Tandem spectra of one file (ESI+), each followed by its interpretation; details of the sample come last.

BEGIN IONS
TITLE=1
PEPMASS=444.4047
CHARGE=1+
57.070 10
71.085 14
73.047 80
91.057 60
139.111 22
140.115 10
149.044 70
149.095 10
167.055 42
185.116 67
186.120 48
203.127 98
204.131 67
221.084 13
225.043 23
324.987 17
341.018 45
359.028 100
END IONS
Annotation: C26H54NO4+; most likely C26H50O4 as [M+NH4]+. No structure assigned. Much of the strong signal is not assigned to this ion. RT = 1628 s

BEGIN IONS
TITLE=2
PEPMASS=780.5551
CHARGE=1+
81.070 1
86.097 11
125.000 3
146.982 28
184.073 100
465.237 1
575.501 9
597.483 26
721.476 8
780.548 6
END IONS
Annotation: Probably PC 36:5, C44H78NO8P, as [M+H]+. RT = 1630 s.
Peak formulas, by exact mass: 86.097 = C5H12N+ | 184.073 = C5H15NO4P+ | 575.501 = C37H67O4+ | 597.483 = C32H70O7P+ | 721.476 = C41H70O8P+ | 780.548 = C44H79NO8P+ precursor

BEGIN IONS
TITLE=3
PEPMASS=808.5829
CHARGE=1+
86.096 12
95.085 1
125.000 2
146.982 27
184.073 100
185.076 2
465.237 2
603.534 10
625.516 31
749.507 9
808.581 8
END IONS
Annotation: Tentative composition C44H84NNaO8P+. Class: Glycerophospholipids. This scan alone may not settle the call. RT = 1623 s.
Peak formulas, by exact mass: 86.096 = C5H12N+ | 146.982 = C2H5NaO4P+ | 603.534 = C39H71O4+ | 749.507 = C41H75NaO8P+ | 808.581 = C44H84NNaO8P+ precursor

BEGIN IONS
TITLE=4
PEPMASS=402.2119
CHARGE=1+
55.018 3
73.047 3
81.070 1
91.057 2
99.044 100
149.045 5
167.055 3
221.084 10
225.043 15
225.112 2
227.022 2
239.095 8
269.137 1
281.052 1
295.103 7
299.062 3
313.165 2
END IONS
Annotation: Reads as siloxane background ion. RT = 1643 s

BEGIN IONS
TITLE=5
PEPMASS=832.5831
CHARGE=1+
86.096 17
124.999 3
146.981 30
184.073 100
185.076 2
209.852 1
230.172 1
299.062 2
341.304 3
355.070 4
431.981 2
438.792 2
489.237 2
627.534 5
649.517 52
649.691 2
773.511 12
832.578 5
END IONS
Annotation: Tentative composition C46H84NNaO8P+. RT = 1636 s.
Peak formulas, by exact mass: 86.096 = C5H12N+ | 146.981 = C2H5NaO4P+ | 627.534 = C41H71O4+ | 649.517 = C43H69O4+ | 832.578 = C46H84NNaO8P+ precursor

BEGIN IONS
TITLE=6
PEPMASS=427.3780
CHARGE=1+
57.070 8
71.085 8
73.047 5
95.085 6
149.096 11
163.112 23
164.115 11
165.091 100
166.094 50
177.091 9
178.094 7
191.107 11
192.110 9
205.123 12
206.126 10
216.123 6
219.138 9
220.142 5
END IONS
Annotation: Tentative composition C26H51O4+. This scan alone may not settle the call. RT = 1647 s.
Peak formulas, by exact mass: 57.070 = C4H9+ | 71.085 = C5H11+ | 95.085 = C7H11+ | 149.096 = C10H13O+ | 163.112 = C11H15O+ | 165.091 = C10H13O2+

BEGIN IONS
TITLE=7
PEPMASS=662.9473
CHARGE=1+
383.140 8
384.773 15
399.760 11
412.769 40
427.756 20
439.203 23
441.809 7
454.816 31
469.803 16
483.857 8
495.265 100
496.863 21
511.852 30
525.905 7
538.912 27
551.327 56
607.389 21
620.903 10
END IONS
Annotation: Reads as inorganic or metal-containing ion. RT = 1640 s

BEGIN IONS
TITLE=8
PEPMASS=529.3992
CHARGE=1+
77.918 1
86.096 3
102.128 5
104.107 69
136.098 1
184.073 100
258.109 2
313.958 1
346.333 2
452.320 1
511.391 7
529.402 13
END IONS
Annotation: Ranked ion formulas (unconfirmed): C32H53N2O4+ 0.71. If C32H53N2O4+: peaks explained: 104.107 C5H14NO+, 102.128 C6H16N+. RT = 1629 s

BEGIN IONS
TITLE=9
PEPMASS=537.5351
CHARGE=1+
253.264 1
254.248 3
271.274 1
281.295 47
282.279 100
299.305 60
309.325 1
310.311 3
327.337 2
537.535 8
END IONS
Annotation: [M+H]+ of C34H68N2O2; a weak lead is N-[2-(hexadecanoylamino)ethyl]hexadecanamide, CCCCCCCCCCCCCCCC(=O)NCCNC(=O)CCCCCCCCCCCCCCC or something close to it. Class: Fatty Acyls. RT = 1636 s.
Peak formulas, by exact mass: 281.295 = C18H37N2+ | 282.279 = C18H36NO+ | 299.305 = C18H39N2O+ | 537.535 = C34H69N2O2+ precursor
Chance of each structure for C34H68N2O2 [M+H]+: N-[2-(hexadecanoylamino)ethyl]hexadecanamide, CCCCCCCCCCCCCCCC(=O)NCCNC(=O)CCCCCCCCCCCCCCC (57%) | CCCCCCCCCCCCCCCCCC(=O)NCCNC(=O)CCCCCCCCCCCCC (in silico) (4%) | none of these (39%)

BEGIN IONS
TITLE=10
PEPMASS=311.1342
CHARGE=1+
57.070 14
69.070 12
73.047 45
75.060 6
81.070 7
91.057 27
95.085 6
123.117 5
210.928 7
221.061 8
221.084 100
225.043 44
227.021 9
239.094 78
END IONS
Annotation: Reads as siloxane background ion. RT = 1645 s

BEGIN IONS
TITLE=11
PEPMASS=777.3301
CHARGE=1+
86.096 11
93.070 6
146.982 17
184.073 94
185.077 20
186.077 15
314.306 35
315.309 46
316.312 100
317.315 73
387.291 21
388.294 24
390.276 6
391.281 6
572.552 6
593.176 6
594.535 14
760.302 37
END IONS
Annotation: Precursor loses NH3 to 760.302. Low-mass fragments fit 86.096 C5H12N+. RT = 1630 s

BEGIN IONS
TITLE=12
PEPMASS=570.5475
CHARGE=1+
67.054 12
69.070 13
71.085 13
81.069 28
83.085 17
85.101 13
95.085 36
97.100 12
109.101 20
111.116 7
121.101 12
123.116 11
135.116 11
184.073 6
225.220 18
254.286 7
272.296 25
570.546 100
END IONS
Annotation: Low-mass fragments fit 135.116 C10H15+, 123.116 C9H15+, 121.101 C9H13+, 111.116 C8H15+, 109.101 C8H13+, 97.100 C7H13+, 95.085 C7H11+, 85.101 C6H13+, 83.085 C6H11+, 81.069 C6H9+, 71.085 C5H11+, 69.070 C5H9+, 67.054 C5H7+. RT = 1631 s

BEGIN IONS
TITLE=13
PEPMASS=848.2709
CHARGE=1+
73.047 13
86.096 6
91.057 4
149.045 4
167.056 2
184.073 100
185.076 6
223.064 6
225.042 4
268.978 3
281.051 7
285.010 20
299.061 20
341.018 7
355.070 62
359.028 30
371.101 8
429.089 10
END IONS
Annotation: Reads as siloxane background ion. RT = 1625 s

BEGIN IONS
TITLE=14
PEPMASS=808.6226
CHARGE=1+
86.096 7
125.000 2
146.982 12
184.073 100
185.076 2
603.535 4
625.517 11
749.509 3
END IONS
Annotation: Tentative composition C45H88NNaO7P+. Another ion of the same compound would help confirm this. RT = 1647 s.
Peak formulas, by exact mass: 86.096 = C5H12N+ | 146.982 = C2H5NaO4P+

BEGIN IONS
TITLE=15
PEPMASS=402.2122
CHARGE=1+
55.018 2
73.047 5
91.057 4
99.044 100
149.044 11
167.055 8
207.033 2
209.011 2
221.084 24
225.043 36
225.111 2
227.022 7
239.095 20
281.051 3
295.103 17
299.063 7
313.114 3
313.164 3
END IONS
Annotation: Reads as siloxane background ion. RT = 1631 s

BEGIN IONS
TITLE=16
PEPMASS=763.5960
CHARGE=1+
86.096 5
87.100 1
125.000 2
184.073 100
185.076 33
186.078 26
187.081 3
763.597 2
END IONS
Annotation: Tentative composition C41H84N2O8P+. RT = 1635 s.
Peak formulas, by exact mass: 86.096 = C5H12N+ | 184.073 = C5H15NO4P+ | 763.597 = C41H84N2O8P+ precursor

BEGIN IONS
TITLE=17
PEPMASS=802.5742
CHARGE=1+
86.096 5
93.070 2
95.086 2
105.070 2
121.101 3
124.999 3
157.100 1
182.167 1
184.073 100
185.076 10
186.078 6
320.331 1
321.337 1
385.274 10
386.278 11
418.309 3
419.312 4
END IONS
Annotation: Tentative composition C47H81NO7P+. Class: Glycerophospholipids. This scan alone may not settle the call. RT = 1648 s.
Peak formulas, by exact mass: 86.096 = C5H12N+ | 184.073 = C5H15NO4P+ | 385.274 = C28H35N+•

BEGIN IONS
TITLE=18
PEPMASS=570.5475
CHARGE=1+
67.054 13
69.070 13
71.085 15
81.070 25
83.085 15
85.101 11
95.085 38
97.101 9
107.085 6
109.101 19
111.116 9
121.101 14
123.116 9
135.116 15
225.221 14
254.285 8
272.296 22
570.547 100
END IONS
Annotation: Low-mass fragments fit 135.116 C10H15+, 123.116 C9H15+, 121.101 C9H13+, 111.116 C8H15+, 109.101 C8H13+, 107.085 C8H11+, 97.101 C7H13+, 95.085 C7H11+, 85.101 C6H13+, 83.085 C6H11+, 81.070 C6H9+, 71.085 C5H11+, 69.070 C5H9+, 67.054 C5H7+. RT = 1649 s

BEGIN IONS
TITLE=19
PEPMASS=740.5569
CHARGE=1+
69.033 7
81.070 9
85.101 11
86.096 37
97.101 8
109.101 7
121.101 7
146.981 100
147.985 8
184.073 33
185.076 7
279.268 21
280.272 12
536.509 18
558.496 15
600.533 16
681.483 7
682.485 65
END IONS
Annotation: C40H80NNaO7P+; most likely C40H80NO7P as [M+Na]+. No structure assigned. Class: Glycerophospholipids. RT = 1643 s.
Peak formulas, by exact mass: 69.033 = C4H5O+ | 81.070 = C6H9+ | 85.101 = C6H13+ | 86.096 = C5H12N+ | 97.101 = C7H13+ | 109.101 = C8H13+ | 121.101 = C9H13+ | 146.981 = C2H5NaO4P+ | 279.268 = C19H35O+ | 600.533 = C39H70NO3+ | 681.483 = C37H71NaO7P+

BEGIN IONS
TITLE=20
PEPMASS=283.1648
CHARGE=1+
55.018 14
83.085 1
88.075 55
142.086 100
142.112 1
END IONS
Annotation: Tentative composition C14H23N2O4+. RT = 1650 s.
Peak formulas, by exact mass: 55.018 = C3H3O+ | 88.075 = C4H10NO+ | 142.086 = C7H12NO2+

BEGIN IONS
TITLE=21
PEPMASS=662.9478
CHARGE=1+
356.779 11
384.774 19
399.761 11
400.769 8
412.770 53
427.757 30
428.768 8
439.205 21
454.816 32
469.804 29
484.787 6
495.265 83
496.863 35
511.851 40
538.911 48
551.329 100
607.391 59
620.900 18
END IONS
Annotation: Reads as inorganic or metal-containing ion. RT = 1651 s

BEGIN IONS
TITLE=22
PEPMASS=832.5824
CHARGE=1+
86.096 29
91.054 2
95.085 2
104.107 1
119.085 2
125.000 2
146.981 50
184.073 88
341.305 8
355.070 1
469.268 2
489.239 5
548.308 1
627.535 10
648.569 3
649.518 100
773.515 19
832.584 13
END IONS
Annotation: Tentative composition C46H84NNaO8P+. Class: Glycerophospholipids. RT = 1624 s.
Peak formulas, by exact mass: 86.096 = C5H12N+ | 146.981 = C2H5NaO4P+ | 341.305 = C21H41O3+ | 649.518 = C43H69O4+ | 832.584 = C46H84NNaO8P+ precursor

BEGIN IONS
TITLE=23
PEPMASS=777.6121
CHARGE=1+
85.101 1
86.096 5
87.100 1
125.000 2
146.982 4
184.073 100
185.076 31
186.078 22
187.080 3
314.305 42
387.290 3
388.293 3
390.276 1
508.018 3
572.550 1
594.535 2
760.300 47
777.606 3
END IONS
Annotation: A weak lead: PC 34:1, C42H82NO8P, [M+NH4]+. Another ion of the same compound would help confirm this. RT = 1622 s.
Peak formulas, by exact mass: 86.096 = C5H12N+ | 184.073 = C5H15NO4P+ | 314.305 = C19H40NO2+ | 777.606 = C42H86N2O8P+ precursor

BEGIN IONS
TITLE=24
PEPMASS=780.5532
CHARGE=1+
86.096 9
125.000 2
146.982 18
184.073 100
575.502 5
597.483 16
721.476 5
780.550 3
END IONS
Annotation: Tentative composition C42H80NNaO8P+. Class: Glycerophospholipids. RT = 1643 s.
Peak formulas, by exact mass: 86.096 = C5H12N+ | 146.982 = C2H5NaO4P+ | 575.502 = C37H67O4+ | 721.476 = C39H71NaO8P+ | 780.550 = C42H80NNaO8P+ precursor

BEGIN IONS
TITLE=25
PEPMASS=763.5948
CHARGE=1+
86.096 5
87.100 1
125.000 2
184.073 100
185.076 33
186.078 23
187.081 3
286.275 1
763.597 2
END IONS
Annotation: Tentative composition C41H84N2O8P+. RT = 1648 s.
Peak formulas, by exact mass: 86.096 = C5H12N+ | 184.073 = C5H15NO4P+ | 763.597 = C41H84N2O8P+ precursor

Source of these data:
Source: Homo sapiens
Instrument: Orbitrap Eclipse
Material: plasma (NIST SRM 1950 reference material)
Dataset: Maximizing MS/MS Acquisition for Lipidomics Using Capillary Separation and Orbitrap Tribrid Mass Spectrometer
Tags: lipidomics, nanoLC, tribrid instrument
MassIVE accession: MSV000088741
